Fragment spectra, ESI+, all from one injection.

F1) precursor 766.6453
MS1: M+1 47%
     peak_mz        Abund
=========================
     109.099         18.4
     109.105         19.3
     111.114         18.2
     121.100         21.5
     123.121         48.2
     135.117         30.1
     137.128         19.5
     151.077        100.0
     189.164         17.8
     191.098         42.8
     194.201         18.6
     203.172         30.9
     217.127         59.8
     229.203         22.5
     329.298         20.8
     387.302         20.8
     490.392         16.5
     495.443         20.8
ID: Best ion formula, uncertain: C53H84NO2+. This scan alone may not settle the call. Much of the strong signal is not assigned to this ion. Observed at 8.0 min. CE 20.

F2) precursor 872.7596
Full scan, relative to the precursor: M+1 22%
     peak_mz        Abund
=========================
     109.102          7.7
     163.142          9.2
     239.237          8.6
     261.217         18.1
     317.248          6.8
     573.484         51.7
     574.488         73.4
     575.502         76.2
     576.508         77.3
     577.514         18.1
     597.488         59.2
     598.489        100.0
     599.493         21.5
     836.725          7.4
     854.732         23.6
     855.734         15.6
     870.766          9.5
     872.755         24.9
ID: Precursor loses NH3 to 855.734. Best ion formula, uncertain: C55H100NO6+. Class: Glycerolipids. What was isolated is the M+2 isotope of that ion. Observed at 8.0 min. CE 20.

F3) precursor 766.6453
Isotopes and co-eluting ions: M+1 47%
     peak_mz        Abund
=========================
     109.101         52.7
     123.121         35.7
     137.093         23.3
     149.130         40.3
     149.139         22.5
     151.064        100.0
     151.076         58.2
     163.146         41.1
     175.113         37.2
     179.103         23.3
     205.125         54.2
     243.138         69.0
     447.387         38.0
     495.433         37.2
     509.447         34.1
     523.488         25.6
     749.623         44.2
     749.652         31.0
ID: Precursor loses NH3 to 749.623. Best ion formula, uncertain: C53H84NO2+. This scan alone may not settle the call. Observed at 8.0 min. CE 20.

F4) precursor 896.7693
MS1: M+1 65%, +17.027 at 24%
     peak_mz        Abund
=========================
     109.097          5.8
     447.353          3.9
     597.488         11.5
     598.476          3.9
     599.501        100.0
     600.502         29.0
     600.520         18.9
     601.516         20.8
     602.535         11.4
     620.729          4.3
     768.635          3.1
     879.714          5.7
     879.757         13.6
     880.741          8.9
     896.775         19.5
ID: Ion formula C57H102NO6+; adduct and structure open. Class: Glycerolipids. This scan alone may not settle the call. Observed at 8.0 min. CE 20.

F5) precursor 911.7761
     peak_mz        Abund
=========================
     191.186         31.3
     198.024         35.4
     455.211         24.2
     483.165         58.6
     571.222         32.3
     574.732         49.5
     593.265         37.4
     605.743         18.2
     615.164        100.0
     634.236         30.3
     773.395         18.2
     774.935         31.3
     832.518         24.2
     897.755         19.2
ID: Ion formula C57H103N2O6+; adduct and structure open. This ion alone may not settle the call. Much of the strong signal is not assigned to this ion. Observed at 8.0 min. CE 20.

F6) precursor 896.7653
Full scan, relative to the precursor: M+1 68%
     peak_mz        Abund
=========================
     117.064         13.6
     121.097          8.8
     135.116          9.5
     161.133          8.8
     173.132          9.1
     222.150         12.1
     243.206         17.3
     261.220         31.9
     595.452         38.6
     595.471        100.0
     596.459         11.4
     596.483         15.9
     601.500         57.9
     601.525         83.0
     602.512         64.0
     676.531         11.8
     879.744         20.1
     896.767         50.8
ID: Precursor loses NH3 to 879.744. Peaks explained: 602.512 C38H68NO4+, 595.471 C39H63O4+. Best ion formula, uncertain: C57H102NO6+. Class: Glycerolipids. Observed at 8.2 min. CE 20.

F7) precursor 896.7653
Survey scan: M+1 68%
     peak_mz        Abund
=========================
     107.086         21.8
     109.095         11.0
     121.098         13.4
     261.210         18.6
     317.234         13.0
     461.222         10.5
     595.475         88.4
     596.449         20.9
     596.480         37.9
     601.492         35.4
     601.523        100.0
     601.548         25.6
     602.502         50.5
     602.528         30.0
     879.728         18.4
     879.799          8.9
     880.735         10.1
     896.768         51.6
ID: Main product ions: 601.523 C39H69O4+, 595.475 C39H63O4+. Best ion formula, uncertain: C57H102NO6+. Class: Glycerolipids. Observed at 8.2 min. CE 20.

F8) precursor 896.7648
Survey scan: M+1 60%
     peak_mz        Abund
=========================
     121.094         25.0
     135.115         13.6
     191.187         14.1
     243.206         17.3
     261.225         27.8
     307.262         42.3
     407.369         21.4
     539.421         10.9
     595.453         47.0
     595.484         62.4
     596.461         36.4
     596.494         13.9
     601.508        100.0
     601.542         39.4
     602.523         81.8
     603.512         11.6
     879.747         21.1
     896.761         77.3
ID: Best ion formula, uncertain: C57H102NO6+. Observed at 8.2 min. CE 20.

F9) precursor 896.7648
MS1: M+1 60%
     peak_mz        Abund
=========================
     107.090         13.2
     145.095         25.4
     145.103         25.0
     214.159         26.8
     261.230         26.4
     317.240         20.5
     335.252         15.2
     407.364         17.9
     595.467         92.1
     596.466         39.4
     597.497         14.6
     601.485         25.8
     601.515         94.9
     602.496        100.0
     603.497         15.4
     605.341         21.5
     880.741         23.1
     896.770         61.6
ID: Fragment formulas: 601.515 C39H69O4+, 595.467 C39H63O4+. Best ion formula, uncertain: C57H102NO6+. Class: Glycerolipids. Observed at 8.2 min. CE 20.

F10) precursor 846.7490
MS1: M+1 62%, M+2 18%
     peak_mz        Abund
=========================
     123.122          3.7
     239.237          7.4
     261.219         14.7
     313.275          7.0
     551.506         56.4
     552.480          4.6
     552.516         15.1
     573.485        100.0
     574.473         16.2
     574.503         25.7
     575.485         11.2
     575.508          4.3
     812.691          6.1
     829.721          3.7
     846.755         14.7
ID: Ion formula C53H100NO6+; adduct and structure open. Class: Glycerolipids. This scan alone may not settle the call. Observed at 8.3 min. CE 20.

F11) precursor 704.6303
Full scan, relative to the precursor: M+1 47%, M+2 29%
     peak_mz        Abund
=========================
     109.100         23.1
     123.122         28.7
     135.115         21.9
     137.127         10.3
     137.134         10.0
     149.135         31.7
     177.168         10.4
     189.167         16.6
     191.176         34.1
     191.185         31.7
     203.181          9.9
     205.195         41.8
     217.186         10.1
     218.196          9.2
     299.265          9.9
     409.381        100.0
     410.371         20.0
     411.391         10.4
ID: Ion formula C48H82NO2+; adduct and structure open. This scan alone may not settle the call. Much of the strong signal is not assigned to this ion. Observed at 8.3 min. CE 20.

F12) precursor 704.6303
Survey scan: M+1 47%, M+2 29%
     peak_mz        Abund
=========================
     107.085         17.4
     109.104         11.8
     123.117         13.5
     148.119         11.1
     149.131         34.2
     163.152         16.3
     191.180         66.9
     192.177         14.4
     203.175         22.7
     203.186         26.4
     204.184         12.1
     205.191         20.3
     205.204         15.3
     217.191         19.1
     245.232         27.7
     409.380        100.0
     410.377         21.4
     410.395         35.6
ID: Ion formula C48H82NO2+; adduct and structure open. This scan alone may not settle the call. Observed at 8.4 min. CE 20.

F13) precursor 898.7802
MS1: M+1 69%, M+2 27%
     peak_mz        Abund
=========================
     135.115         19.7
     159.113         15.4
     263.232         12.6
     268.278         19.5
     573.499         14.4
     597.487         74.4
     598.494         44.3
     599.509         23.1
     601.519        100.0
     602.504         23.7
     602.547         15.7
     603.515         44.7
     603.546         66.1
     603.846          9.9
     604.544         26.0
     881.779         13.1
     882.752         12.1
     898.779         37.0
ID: Assigned ions: 601.519 C39H69O4+, 597.487 C39H65O4+. Best ion formula, uncertain: C57H104NO6+. Class: Glycerolipids. Observed at 8.4 min. CE 20.

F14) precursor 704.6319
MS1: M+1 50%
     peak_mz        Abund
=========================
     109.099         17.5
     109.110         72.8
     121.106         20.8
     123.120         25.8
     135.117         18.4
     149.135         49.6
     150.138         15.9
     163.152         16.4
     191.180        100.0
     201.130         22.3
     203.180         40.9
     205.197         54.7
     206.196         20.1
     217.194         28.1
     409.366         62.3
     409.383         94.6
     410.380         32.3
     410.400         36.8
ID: Best ion formula, uncertain: C48H82NO2+. This scan alone may not settle the call. Observed at 8.4 min. CE 20.

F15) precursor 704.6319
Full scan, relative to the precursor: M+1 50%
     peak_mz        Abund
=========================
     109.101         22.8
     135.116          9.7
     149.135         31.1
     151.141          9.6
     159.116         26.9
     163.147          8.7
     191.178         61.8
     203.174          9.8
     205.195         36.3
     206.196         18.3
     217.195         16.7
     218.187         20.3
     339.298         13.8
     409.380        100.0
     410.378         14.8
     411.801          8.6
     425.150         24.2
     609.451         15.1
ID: Best ion formula, uncertain: C48H82NO2+. Observed at 8.4 min. CE 20.

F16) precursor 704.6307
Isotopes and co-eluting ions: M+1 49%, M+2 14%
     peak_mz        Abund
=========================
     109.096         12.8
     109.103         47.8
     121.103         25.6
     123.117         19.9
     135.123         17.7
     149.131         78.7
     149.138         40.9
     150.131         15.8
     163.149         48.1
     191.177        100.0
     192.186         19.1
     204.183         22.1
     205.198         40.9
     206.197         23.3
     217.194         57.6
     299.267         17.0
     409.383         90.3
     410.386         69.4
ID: Best ion formula, uncertain: C48H82NO2+. This scan alone may not settle the call. Observed at 8.4 min. CE 20.

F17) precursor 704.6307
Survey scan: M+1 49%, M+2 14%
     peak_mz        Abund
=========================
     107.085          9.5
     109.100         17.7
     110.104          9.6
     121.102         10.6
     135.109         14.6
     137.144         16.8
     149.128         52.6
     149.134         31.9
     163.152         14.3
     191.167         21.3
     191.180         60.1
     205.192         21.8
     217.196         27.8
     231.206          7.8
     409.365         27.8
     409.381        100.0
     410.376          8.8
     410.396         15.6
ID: Best ion formula, uncertain: C48H82NO2+. This scan alone may not settle the call. Observed at 8.4 min. CE 20.

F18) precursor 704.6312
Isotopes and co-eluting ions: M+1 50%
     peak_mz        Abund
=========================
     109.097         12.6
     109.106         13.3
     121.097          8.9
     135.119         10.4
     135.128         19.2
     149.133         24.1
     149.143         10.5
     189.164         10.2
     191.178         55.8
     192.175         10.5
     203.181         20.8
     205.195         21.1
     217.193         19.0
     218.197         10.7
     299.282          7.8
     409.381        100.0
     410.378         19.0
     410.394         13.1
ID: Best ion formula, uncertain: C48H82NO2+. Observed at 8.4 min. CE 20.

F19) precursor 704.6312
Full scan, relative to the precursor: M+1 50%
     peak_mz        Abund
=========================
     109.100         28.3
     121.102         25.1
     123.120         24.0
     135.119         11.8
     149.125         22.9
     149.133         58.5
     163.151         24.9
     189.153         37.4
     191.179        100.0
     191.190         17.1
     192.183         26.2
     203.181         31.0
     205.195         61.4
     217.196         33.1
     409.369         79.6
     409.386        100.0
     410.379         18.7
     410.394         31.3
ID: Best ion formula, uncertain: C48H82NO2+. This scan alone may not settle the call. Observed at 8.4 min. CE 20.

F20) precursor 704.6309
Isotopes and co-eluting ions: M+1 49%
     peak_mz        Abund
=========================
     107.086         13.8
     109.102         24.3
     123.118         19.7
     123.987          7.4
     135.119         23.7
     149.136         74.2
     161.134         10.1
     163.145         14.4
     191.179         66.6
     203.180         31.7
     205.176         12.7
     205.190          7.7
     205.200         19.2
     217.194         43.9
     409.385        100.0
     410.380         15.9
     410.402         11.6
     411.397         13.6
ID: Fragments: 409.385 C30H49+, 217.194 C16H25+, 203.180 C15H23+, 191.179 C14H23+, 123.118 C9H15+, 109.102 C8H13+. Ion C48H82NO2+, likely [M+NH4]+ of C48H78O2; structure open. Observed at 8.4 min. CE 20.

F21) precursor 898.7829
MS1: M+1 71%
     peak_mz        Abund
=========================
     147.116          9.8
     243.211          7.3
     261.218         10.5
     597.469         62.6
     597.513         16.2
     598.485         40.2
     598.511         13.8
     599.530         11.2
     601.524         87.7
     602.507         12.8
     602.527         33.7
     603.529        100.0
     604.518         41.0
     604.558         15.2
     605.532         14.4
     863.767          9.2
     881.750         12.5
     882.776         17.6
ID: Ion formula C57H104NO6+; adduct and structure open. Class: Glycerolipids. This scan alone may not settle the call. Observed at 8.4 min. CE 20.

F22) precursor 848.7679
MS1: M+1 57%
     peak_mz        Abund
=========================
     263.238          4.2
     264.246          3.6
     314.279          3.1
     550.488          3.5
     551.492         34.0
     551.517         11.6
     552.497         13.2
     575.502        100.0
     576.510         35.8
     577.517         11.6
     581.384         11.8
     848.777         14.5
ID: Ion formula C53H102NO6+; adduct and structure open. Class: Glycerolipids. This scan alone may not settle the call. Observed at 8.6 min. CE 20.

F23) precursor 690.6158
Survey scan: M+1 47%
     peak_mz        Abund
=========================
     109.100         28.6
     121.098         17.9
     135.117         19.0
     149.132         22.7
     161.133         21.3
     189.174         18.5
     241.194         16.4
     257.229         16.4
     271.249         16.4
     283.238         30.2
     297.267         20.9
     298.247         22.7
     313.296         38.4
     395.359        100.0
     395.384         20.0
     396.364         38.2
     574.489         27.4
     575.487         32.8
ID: Ion formula C47H80NO2+; adduct and structure open. Class: Steroids and steroid derivatives. This scan alone may not settle the call. Observed at 8.6 min. CE 20.

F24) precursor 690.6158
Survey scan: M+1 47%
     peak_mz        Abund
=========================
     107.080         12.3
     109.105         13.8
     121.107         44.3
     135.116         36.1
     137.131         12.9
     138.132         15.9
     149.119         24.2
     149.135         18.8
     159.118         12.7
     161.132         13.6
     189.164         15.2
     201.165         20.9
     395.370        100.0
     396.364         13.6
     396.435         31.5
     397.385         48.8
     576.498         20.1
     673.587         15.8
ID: Precursor loses NH3 to 673.587. Best ion formula, uncertain: C47H80NO2+. Class: Steroids and steroid derivatives. Observed at 8.6 min. CE 20.

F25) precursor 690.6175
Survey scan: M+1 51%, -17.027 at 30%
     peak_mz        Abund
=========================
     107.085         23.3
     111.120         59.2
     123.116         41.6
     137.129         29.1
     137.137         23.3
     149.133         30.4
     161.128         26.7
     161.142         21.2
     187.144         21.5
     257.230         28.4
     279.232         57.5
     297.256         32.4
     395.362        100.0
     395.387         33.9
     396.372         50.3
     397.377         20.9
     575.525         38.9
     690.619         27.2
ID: Best ion formula, uncertain: C47H80NO2+. Observed at 8.6 min. CE 20.

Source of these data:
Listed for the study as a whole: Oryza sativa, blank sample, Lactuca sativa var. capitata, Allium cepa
MS platform: Waters Xevo G2 Q-Tof
Run details: tissue: pericarp; organism: Cucumis sativus
Dataset: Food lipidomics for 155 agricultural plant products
